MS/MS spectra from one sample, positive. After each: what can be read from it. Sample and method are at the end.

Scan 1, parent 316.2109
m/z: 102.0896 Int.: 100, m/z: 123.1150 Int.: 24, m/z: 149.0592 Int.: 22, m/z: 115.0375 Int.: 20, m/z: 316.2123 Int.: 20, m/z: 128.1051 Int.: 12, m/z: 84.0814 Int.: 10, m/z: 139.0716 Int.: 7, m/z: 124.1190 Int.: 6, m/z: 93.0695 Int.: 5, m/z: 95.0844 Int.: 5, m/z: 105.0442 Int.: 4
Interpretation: Ion formula probably C16H30NO5+. This scan alone may not settle the call. Observed at 129 s.

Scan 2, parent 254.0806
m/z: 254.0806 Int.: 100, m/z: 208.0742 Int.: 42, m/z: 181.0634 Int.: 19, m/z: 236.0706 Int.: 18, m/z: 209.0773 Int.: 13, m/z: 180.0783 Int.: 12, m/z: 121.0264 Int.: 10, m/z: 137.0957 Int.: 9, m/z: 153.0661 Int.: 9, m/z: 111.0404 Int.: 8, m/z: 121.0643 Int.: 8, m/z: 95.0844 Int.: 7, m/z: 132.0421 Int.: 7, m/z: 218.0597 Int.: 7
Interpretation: Likely formula C15H11NO3 ([M+H]+, ion C15H12NO3+). Observed at 209 s.

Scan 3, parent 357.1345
m/z: 327.0855 Int.: 100 (C18H15O6+ (C2H6 lost)), m/z: 357.1331 Int.: 94 (C20H21O6+ precursor), m/z: 301.0711 Int.: 20 (C16H13O6+ (C4H8 lost)), m/z: 97.0615 Int.: 16, m/z: 313.0712 Int.: 14 (C17H13O6+ (C3H8 lost)), m/z: 328.0851 Int.: 13, m/z: 121.1016 Int.: 12 (C9H13+), m/z: 342.1036 Int.: 11, m/z: 105.0690 Int.: 10 (C8H9+), m/z: 124.0826 Int.: 10, m/z: 99.0428 Int.: 9 (C5H7O2+), m/z: 109.0984 Int.: 9, m/z: 119.0850 Int.: 9 (C9H11+), m/z: 109.0633 Int.: 8
Interpretation: Likely formula C20H20O6 ([M+H]+, ion C20H21O6+). Observed at 299 s.

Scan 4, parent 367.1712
m/z: 237.1089 Int.: 100, m/z: 179.0660 Int.: 79, m/z: 123.0417 Int.: 61, m/z: 209.0785 Int.: 55, m/z: 183.0609 Int.: 52, m/z: 123.0782 Int.: 42 (C6H12NaO+), m/z: 293.1345 Int.: 42 (C14H22NaO5+ (C3H6O2 lost)), m/z: 121.0604 Int.: 41, m/z: 181.0828 Int.: 38, m/z: 163.0723 Int.: 33 (C8H12NaO2+), m/z: 165.0499 Int.: 31, m/z: 307.1505 Int.: 29 (C15H24NaO5+ (C2H4O2 lost)), m/z: 97.0632 Int.: 27 (C4H10NaO+), m/z: 253.1044 Int.: 27 (C11H18NaO5+)
Interpretation: Ion formula probably C17H28NaO7+. The call may need more than this one scan. Observed at 374 s.

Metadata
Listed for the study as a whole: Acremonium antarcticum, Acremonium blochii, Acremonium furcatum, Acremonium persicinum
Mass spectrometer: impact HD
Preparation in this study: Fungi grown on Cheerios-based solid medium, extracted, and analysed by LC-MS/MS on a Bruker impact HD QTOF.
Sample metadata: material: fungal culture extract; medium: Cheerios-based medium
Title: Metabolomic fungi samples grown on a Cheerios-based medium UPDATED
